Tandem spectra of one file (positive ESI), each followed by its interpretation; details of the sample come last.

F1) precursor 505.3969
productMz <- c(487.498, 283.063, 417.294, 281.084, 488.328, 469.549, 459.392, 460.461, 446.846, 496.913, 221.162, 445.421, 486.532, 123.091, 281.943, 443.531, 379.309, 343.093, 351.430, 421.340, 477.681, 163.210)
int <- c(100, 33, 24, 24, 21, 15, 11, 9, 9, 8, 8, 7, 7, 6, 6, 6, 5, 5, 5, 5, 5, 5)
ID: Precursor loses CH2O2 to 459.392. Low-mass fragments fit 123.091 C7H11N2+. No confident formula. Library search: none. tR 67.8 min.

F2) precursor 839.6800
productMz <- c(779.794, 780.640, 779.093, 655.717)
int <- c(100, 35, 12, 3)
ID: Best ion formula, uncertain: C47H95N2NaO6P+. The selected precursor is its M+2 isotope peak. tR 65.9 min.

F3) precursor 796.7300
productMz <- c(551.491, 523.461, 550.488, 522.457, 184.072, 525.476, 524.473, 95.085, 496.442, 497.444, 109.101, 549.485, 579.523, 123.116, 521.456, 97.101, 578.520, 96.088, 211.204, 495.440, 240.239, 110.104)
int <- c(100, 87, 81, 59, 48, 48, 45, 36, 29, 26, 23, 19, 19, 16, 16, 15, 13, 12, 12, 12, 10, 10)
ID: Low-mass fragments fit 123.116 C9H15+, 109.101 C8H13+, 97.101 C7H13+, 95.085 C7H11+. No confident formula. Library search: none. tR 68.7 min.

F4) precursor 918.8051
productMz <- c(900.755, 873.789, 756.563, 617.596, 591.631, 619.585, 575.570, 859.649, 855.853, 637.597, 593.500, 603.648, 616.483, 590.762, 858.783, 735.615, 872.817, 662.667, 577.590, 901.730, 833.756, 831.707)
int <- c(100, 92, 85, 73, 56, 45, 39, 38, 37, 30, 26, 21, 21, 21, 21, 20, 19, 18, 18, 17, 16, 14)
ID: Precursor loses CH3NO to 873.789, C2H4O2 to 858.783. No confident formula. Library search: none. tR 65.9 min.

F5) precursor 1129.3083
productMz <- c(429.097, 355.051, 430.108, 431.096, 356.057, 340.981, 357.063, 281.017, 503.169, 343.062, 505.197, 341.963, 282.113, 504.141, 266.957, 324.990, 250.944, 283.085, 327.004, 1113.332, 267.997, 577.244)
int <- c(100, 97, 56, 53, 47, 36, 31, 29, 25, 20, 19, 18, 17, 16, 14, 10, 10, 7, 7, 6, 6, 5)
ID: Likely siloxane background ion. This scan alone may not settle the call. Estimated probability 0.93. tR 68.2 min.

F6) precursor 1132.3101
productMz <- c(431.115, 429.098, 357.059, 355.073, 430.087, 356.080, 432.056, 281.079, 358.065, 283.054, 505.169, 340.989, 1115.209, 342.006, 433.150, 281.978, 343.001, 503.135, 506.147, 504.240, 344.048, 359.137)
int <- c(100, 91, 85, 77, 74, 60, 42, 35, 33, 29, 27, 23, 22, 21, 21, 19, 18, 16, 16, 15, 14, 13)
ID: Likely siloxane background ion. This scan alone may not settle the call. Estimated probability 0.93. tR 68.2 min.

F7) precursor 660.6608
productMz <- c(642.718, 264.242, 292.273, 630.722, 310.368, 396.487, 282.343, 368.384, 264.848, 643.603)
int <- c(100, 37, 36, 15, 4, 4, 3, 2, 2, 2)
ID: Composition C44H86NO2+; not identified further. This scan alone may not settle the call. Much of the strong signal is not assigned to this ion. tR 66.0 min.

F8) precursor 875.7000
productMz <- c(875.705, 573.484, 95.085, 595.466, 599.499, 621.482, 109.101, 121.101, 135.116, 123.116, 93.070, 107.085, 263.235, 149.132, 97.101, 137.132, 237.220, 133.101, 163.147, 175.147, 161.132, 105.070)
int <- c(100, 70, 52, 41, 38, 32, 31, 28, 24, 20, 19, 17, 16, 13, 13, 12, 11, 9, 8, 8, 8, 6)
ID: Likely formula C55H96O6 ([M+Na]+, ion C55H96NaO6+). Class: Glycerolipids. Estimated probability 0.90. tR 68.2 min.
Assigned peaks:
m/z 93.070 C7H9+
m/z 95.085 C7H11+
m/z 97.101 C7H13+
m/z 105.070 C8H9+
m/z 107.085 C8H11+
m/z 109.101 C8H13+
m/z 121.101 C9H13+
m/z 123.116 C9H15+
m/z 133.101 C10H13+
m/z 135.116 C10H15+
m/z 137.132 C10H17+
m/z 149.132 C11H17+
m/z 161.132 C12H17+
m/z 163.147 C12H19+
m/z 175.147 C13H19+
m/z 237.220 C16H29O+
m/z 263.235 C18H31O+
m/z 621.482 C39H66NaO4+
m/z 875.705 C55H96NaO6+ precursor

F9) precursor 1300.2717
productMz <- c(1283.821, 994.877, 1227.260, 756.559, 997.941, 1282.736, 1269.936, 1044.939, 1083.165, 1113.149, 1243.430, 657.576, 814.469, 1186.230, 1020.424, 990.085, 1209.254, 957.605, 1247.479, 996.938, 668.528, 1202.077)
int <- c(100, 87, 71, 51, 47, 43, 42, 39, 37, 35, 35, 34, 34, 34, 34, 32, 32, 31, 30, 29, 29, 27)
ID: Best ion formula, uncertain: C84H167N2O6+. This ion alone may not settle the call. tR 64.4 min.

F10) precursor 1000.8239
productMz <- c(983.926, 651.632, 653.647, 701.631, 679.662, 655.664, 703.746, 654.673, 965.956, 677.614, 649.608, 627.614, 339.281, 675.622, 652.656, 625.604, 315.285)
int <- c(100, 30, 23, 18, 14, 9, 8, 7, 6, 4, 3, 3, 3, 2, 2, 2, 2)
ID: Best ion formula, uncertain: C65H110NO6+. Much of the strong signal is not assigned to this ion. tR 69.5 min.

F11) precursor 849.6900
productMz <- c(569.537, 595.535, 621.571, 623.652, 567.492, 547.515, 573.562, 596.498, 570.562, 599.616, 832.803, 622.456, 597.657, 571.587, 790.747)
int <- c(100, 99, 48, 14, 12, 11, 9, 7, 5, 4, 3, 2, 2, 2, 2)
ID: Composition C53H94NaO6+; not identified further. This scan alone may not settle the call. tR 68.1 min.

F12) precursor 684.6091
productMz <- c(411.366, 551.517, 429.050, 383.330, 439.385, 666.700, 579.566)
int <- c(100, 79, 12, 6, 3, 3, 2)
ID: Composition C41H82NO6+; not identified further. This scan alone may not settle the call. tR 65.0 min.

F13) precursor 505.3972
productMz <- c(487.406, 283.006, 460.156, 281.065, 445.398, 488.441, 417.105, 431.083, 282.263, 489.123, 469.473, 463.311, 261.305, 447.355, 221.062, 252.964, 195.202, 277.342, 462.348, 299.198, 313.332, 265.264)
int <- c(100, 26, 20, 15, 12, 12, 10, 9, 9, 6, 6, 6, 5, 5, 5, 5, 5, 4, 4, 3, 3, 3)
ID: Likely siloxane background ion. This scan alone may not settle the call. Estimated probability 0.93. tR 66.8 min.

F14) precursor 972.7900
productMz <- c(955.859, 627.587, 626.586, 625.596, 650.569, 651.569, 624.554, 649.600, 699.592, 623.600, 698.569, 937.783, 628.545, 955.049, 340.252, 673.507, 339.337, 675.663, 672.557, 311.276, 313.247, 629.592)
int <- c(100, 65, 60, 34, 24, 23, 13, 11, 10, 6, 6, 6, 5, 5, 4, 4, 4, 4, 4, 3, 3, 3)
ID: Best ion formula, uncertain: C63H106NO6+. This scan alone may not settle the call. Estimated probability 0.75. tR 68.2 min.
Assigned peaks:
m/z 624.554 C38H74NO5+
m/z 626.586 C42H76NO2+
m/z 650.569 C40H76NO5+
m/z 651.569 C44H75O3+
m/z 698.569 C44H76NO5+

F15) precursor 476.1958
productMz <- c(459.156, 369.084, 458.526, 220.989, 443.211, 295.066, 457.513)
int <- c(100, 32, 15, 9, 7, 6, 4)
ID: Likely siloxane background ion. This scan alone may not settle the call. Estimated probability 0.93. tR 66.8 min.

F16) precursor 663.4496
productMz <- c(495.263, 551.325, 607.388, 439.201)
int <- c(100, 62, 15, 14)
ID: [M+H]+ of C42H63O4P, probably Tris(2,4-di-tert-butylphenyl)phosphate, CC(C)(C)c1ccc(OP(=O)(Oc2ccc(C(C)(C)C)cc2C(C)(C)C)Oc2ccc(C(C)(C)C)cc2C(C)(C)C)c(C(C)(C)C)c1. Class: Organic phosphoric acids and derivatives. Estimated probability 0.80. tR 65.8 min.
Structure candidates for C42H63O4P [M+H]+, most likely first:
Tris(2,4-di-tert-butylphenyl)phosphate, CC(C)(C)c1ccc(OP(=O)(Oc2ccc(C(C)(C)C)cc2C(C)(C)C)Oc2ccc(C(C)(C)C)cc2C(C)(C)C)c(C(C)(C)C)c1 0.80
tris(3,5-ditert-butylphenyl) phosphate, CC(C)(C)c1cc(OP(=O)(Oc2cc(C(C)(C)C)cc(C(C)(C)C)c2)Oc2cc(C(C)(C)C)cc(C(C)(C)C)c2)cc(C(C)(C)C)c1 0.04
none of these 0.16
Assigned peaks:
m/z 439.201 C26H32O4P+
m/z 495.263 C30H40O4P+
m/z 551.325 C34H48O4P+
m/z 607.388 C38H56O4P+ (loss of C4H8)

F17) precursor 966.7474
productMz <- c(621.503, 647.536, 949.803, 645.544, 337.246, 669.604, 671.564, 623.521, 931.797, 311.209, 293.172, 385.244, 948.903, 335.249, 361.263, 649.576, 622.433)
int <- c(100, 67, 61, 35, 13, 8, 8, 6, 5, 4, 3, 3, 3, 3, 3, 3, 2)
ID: Best ion formula, uncertain: C63H100NO6+. tR 66.7 min.
Assigned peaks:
m/z 621.503 C45H65O+
m/z 623.521 C38H71O6+
m/z 645.544 C41H73O5+
m/z 647.536 C44H71O3+

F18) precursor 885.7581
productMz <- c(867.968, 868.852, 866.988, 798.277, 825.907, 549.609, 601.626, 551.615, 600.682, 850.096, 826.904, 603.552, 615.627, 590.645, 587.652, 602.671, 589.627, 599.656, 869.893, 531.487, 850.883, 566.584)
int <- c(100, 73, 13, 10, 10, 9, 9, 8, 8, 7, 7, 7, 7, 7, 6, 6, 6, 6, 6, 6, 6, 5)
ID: Best ion formula, uncertain: C55H101N2O6+. This ion alone may not settle the call. Much of the strong signal is not assigned to this ion. tR 68.1 min.

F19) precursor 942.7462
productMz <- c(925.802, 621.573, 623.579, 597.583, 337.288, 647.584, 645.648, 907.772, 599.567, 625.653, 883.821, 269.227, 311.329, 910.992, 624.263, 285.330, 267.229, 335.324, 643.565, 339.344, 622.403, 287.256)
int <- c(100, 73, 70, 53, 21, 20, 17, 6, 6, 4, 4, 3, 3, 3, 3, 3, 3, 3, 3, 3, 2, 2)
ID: Best ion formula, uncertain: C61H100NO6+. This scan alone may not settle the call. Estimated probability 0.63. tR 67.0 min.
Assigned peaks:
m/z 337.288 C25H37+
m/z 597.583 C41H75NO+•
m/z 645.648 C44H85O2+
m/z 647.584 C41H77NO4+•

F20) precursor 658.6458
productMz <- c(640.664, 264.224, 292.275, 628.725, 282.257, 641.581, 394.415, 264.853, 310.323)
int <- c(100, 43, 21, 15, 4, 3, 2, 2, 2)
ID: Composition C44H84NO2+; not identified further. This scan alone may not settle the call. Much of the strong signal is not assigned to this ion. tR 64.3 min.

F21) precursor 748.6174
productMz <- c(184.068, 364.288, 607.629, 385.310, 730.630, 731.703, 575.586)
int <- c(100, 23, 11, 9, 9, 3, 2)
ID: Composition C42H87NO7P+; not identified further. Much of the strong signal is not assigned to this ion. tR 65.0 min.

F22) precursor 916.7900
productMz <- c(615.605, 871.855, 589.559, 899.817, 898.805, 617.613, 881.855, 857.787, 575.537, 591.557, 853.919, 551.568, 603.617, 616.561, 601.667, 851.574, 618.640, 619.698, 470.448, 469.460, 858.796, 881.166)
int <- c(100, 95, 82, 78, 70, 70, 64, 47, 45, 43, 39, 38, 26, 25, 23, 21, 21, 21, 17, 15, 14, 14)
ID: Best ion formula, uncertain: C57H106NO7+. tR 65.3 min.

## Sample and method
Species: Mus musculus
Instrument: LTQ Orbitrap Velos
This injection: method: lipidomics LC-MS/MS positive mode, LTQ Orbitrap Velos; time: 7 days; material: lung
Dataset: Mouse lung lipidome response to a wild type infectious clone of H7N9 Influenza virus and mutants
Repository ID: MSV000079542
